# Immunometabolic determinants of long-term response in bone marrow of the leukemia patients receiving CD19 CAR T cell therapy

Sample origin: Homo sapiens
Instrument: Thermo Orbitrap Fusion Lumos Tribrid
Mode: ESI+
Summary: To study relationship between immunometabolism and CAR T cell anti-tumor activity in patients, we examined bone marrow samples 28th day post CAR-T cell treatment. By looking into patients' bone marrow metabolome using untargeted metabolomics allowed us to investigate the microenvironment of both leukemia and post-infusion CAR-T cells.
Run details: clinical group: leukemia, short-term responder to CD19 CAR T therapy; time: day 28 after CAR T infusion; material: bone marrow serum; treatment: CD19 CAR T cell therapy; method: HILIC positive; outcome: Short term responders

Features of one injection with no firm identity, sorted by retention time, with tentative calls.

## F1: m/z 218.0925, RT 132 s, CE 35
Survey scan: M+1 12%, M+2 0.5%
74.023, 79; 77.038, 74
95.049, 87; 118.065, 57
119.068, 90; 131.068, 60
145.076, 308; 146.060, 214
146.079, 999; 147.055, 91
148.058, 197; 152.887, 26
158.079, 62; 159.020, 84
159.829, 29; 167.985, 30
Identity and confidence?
Best ion formula, uncertain: C11H12N3O2+. Much of the strong signal is not assigned to this ion.

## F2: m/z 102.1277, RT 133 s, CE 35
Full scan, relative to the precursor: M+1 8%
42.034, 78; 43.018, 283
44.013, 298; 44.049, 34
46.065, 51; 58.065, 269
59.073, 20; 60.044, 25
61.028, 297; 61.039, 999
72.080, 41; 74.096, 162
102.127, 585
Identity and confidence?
Composition C6H16N+; not identified further. Much of the strong signal is not assigned to this ion.

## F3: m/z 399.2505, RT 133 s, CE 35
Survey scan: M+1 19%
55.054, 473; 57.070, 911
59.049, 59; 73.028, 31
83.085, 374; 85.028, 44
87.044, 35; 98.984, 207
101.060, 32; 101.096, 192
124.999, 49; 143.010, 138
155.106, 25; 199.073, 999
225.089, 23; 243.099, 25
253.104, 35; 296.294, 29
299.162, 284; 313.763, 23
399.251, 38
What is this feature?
[M+H]+ of C18H39O7P; best candidate, uncertain: Tri(butoxyethyl)phosphate, CCCCOCCOP(=O)(OCCOCCCC)OCCOCCCC. (p = 0.54).
Structure candidates for C18H39O7P [M+H]+, most likely first: Tri(butoxyethyl)phosphate, CCCCOCCOP(=O)(OCCOCCCC)OCCOCCCC (0.54) | something else (0.46)
Peak assignments: 399.251 C18H40O7P+ precursor | 199.073 C6H16O5P+ | 143.010 C2H8O5P+ | 124.999 C2H6O4P+ | 101.096 C6H13O+ | 98.984 H4O4P+ | 85.028 C4H5O2+ | 83.085 C6H11+ | 59.049 C3H7O+ | 57.070 C4H9+ | 55.054 C4H7+

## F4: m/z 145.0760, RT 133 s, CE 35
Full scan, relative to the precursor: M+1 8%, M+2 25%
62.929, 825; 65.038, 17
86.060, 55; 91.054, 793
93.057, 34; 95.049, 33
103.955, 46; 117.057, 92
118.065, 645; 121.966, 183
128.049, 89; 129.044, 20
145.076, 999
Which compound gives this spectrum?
Likely formula C9H8N2 ([M+H]+, ion C9H9N2+). (p = 0.99).
Structure candidates for C9H8N2 [M+H]+, most likely first: 3-Aminoquinoline, Nc1cnc2ccccc2c1 (0.25) | 5-aminoisoquinoline, Nc1cccc2cnccc12 (0.06) | something else (0.69)
Peak assignments: 145.076 C9H9N2+ precursor | 128.049 C9H6N+ (NH3 lost) | 118.065 C8H8N+ (HCN lost) | 117.057 C8H7N+• | 91.054 C7H7+ (C2H2N2 lost)

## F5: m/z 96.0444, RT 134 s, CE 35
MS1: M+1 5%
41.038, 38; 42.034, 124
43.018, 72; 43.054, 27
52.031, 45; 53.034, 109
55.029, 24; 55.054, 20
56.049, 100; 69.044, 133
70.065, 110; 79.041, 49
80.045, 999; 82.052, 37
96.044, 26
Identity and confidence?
Composition C5H6NO+; not identified further. Much of the strong signal is not assigned to this ion.

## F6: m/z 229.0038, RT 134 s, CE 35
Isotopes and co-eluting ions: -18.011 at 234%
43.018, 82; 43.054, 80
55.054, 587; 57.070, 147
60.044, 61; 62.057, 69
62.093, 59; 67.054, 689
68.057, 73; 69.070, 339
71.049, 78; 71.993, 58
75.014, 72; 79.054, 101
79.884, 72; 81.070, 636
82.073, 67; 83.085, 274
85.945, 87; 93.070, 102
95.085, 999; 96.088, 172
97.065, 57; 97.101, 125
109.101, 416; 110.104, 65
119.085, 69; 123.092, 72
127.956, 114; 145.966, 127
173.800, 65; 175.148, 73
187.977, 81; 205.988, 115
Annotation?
No confident formula. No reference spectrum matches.

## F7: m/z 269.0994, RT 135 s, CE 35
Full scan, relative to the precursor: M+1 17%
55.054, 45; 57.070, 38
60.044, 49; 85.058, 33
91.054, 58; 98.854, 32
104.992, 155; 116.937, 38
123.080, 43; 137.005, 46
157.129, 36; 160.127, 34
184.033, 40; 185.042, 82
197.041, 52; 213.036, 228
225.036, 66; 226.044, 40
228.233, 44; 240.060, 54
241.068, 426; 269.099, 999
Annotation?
[M+H]+ of C17H16OS; probably 2,4-Diethyl-thioxanthen-9-one, CCc1cc(CC)c2sc3ccccc3c(=O)c2c1 or a near isomer. (p = 0.90).
Structure candidates for C17H16OS [M+H]+, most likely first: 2,4-Diethyl-thioxanthen-9-one, CCc1cc(CC)c2sc3ccccc3c(=O)c2c1 (0.45) | something else (0.55)
Peak assignments: 269.099 C17H17OS+ precursor | 241.068 C15H13OS+ (C2H4 lost) | 240.060 C15H12OS+• | 225.036 C14H9OS+ (C3H8 lost) | 213.036 C13H9OS+ (C4H8 lost) | 197.041 C13H9S+ (C4H8O lost) | 185.042 C12H9S+ (C5H8O lost) | 137.005 C7H5OS+ (C10H12 lost) | 123.080 C8H11O+ (C9H6S lost) | 91.054 C7H7+ (C10H10OS lost) | 57.070 C4H9+ | 55.054 C4H7+

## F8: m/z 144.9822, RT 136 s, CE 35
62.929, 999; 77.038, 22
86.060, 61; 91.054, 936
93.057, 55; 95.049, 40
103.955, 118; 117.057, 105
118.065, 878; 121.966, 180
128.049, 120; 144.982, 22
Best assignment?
No confident formula. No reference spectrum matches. The spectrum may be mixed.

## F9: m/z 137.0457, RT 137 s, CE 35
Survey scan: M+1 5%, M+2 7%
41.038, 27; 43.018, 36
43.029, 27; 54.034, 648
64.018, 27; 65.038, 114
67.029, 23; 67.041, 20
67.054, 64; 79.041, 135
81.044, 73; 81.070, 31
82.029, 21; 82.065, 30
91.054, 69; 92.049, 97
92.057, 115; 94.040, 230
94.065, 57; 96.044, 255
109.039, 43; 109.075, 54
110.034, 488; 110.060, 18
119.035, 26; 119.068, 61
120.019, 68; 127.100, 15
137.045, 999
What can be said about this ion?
[M+H]+ of C5H4N4O; a weak lead is Allopurinol, Oc1ncnc2n[nH]cc12 or something close to it. (p = 0.57).
Structure candidates for C5H4N4O [M+H]+, most likely first: Allopurinol, Oc1ncnc2n[nH]cc12 (0.38) | something else (0.62)
Peak assignments: 137.045 C5H5N4O+ precursor | 119.035 C5H3N4+ (H2O lost) | 110.034 C4H4N3O+ (HCN lost) | 94.040 C4H4N3+ (HNCO lost) | 81.044 C4H5N2+ (CN2O lost) | 64.018 C4H2N+ (CH3N3O lost) | 54.034 C3H4N+ (C2HN3O lost) | 43.018 C2H3O+ (C3H2N4 lost) | 41.038 C3H5+ (C2N4O lost)

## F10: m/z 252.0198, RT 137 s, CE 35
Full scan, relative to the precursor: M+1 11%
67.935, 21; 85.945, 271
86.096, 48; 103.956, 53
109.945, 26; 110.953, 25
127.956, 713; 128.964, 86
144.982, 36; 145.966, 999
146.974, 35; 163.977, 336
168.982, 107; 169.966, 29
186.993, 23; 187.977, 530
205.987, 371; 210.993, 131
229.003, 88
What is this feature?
Reads as inorganic or metal-containing ion. (p = 0.80)

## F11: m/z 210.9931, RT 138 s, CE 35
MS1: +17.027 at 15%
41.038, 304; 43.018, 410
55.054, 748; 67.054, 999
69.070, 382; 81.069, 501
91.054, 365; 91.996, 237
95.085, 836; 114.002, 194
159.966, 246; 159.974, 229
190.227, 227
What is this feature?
No confident formula. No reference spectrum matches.

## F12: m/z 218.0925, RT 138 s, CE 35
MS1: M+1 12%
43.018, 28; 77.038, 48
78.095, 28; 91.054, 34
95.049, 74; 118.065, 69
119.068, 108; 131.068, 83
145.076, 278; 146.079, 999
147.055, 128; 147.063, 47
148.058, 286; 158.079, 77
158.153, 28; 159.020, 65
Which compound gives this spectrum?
Best ion formula, uncertain: C11H12N3O2+. Much of the strong signal is not assigned to this ion.

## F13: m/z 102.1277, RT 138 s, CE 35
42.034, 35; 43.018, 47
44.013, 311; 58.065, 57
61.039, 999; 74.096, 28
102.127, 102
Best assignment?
Composition C6H16N+; not identified further. Much of the strong signal is not assigned to this ion.

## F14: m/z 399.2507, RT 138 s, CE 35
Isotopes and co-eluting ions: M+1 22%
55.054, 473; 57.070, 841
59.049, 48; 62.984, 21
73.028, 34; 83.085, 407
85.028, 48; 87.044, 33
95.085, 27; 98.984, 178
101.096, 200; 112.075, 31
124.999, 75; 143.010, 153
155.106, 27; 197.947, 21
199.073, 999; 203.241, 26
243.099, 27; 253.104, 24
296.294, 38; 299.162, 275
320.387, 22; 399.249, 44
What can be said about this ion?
[M+H]+ of C18H39O7P; best candidate, uncertain: Tri(butoxyethyl)phosphate, CCCCOCCOP(=O)(OCCOCCCC)OCCOCCCC. (p = 0.54).
Structure candidates for C18H39O7P [M+H]+, most likely first: Tri(butoxyethyl)phosphate, CCCCOCCOP(=O)(OCCOCCCC)OCCOCCCC (0.54) | something else (0.46)
Peak assignments: 399.249 C18H40O7P+ precursor | 199.073 C6H16O5P+ | 143.010 C2H8O5P+ | 124.999 C2H6O4P+ | 101.096 C6H13O+ | 98.984 H4O4P+ | 85.028 C4H5O2+ | 83.085 C6H11+ | 59.049 C3H7O+ | 57.070 C4H9+ | 55.054 C4H7+

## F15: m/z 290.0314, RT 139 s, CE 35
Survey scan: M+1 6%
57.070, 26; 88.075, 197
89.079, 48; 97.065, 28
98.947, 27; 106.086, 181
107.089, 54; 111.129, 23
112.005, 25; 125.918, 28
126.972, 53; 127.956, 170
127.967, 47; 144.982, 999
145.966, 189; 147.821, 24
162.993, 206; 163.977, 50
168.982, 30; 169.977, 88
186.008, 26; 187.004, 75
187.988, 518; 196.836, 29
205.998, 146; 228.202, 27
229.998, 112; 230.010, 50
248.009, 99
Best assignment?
Likely iron adduct ion: FeC9H16NO6+. (p = 0.71)

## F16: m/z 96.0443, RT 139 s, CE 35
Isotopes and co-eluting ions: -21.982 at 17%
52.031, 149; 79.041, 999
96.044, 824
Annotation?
Likely formula C5H5NO ([M+H]+, ion C5H6NO+). (p = 0.77).
Structure candidates for C5H5NO [M+H]+, most likely first: Pyridine-N-oxide, [O-][n+]1ccccc1 (0.31) | something else (0.69)
Peak assignments: 96.044 C5H6NO+ precursor | 79.041 C5H5N+•
